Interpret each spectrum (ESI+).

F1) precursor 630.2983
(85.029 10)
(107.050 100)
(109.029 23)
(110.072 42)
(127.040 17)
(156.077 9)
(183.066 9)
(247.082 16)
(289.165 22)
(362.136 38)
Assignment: C26H48NO16+; most likely C26H44O16 as [M+NH4]+. No structure assigned. A better scan would help confirm this. RT 8.4 min.
Ranked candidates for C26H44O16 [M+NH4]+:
CC(CC=CCC(C)C(CC(=O)O)OC1OC(CO)C(O)C(O)C1O)C(CC(=O)O)OC1OC(CO)C(O)C(O)C1O: 0.14
none of these: 0.86

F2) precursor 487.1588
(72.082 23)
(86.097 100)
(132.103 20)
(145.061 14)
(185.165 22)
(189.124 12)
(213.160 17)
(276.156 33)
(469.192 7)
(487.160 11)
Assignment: Fragments with one fitting formula: 132.103 C6H14NO2+, 86.097 C5H12N+. Commonly read as 86.097 (leucine or isoleucine immonium), though other structures fit. No formula scored well. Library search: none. RT 8.2 min.

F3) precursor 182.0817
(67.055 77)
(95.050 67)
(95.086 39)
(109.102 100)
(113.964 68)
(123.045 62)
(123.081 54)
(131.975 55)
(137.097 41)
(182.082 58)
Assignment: Fragments: 123.081 C8H11O+, 123.045 C7H7O2+, 95.086 C7H11+, 95.050 C6H7O+, 67.055 C5H7+. Ion formula probably C9H12NO3+. RT 7.9 min.

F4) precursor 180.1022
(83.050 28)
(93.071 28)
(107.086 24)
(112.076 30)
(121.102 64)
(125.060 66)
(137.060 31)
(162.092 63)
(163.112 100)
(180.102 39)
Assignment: Neutral losses: H2O to 162.092. The ion is C10H14NO2+. RT 8.1 min.

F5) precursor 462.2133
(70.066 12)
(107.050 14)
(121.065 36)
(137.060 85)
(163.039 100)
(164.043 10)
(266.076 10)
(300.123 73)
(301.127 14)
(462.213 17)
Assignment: Fragment formulas: 163.039 C9H7O3+, 137.060 C8H9O2+, 121.065 C8H9O+. Ion formula probably C24H32NO8+. RT 8.2 min.

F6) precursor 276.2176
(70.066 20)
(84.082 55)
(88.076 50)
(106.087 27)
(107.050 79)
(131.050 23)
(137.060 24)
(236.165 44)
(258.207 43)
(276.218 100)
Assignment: Neutral losses: H2O to 258.207. Ion formula probably C14H30NO4+. RT 8.5 min.

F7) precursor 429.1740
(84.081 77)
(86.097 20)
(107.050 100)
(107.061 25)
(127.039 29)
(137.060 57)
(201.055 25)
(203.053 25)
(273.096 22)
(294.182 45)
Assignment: Fragments with one fitting formula: 107.061 C6H7N2+, 107.050 C7H7O+, 84.081 C5H10N+. Commonly read as 84.081 (lysine or pipecolate immonium), though other structures fit. No formula scored well. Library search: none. RT 8.2 min.

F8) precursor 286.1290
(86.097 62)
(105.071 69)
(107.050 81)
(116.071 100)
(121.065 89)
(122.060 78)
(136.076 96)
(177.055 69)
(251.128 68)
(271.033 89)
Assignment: Main product ions: 136.076 C8H10NO+, 121.065 C8H9O+, 116.071 C5H10NO2+, 107.050 C7H7O+. Ion formula probably C13H20NO6+. RT 8.0 min.

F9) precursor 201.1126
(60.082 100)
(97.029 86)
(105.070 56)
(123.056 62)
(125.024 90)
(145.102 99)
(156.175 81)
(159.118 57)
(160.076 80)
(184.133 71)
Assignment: Fragments with one fitting formula: 97.029 C5H5O2+. No formula scored well. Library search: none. RT 8.1 min.

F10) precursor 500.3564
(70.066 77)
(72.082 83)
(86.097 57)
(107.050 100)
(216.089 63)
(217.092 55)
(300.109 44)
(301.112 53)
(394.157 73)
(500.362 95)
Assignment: Fragments with one fitting formula: 107.050 C7H7O+, 86.097 C5H12N+. Commonly read as 86.097 (leucine or isoleucine immonium), though other structures fit. No formula scored well. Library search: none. RT 8.2 min.

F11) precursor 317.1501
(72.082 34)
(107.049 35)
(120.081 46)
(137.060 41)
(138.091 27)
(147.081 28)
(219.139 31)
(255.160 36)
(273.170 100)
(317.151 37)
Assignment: The ion is C17H21N2O4+. A better scan would help confirm this. RT 8.0 min.

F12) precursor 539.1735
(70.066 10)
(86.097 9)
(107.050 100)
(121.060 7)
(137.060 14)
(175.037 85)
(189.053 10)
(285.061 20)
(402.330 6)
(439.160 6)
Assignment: Fragments with one fitting formula: 107.050 C7H7O+, 86.097 C5H12N+, 70.066 C4H8N+. No formula scored well. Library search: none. RT 8.1 min.

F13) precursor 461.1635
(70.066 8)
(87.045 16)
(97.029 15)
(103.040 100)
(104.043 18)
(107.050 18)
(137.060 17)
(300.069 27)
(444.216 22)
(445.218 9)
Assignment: Fragments with one fitting formula: 107.050 C7H7O+, 103.040 C4H7O3+, 87.045 C4H7O2+. No formula scored well. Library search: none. RT 8.1 min.

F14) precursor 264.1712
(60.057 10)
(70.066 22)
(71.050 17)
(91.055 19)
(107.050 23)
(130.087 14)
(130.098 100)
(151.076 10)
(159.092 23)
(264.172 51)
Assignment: Ion formula probably C14H22N3O2+. RT 8.2 min.

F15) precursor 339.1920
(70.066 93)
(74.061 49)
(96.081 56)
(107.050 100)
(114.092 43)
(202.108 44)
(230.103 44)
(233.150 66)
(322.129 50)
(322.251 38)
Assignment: C17H27N2O5+; most likely C17H26N2O5 as [M+H]+. No structure assigned. RT 8.1 min.

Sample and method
Species: Cyrtopodium glutiniferum
Mass spectrometer: Q Exactive Plus
Preparation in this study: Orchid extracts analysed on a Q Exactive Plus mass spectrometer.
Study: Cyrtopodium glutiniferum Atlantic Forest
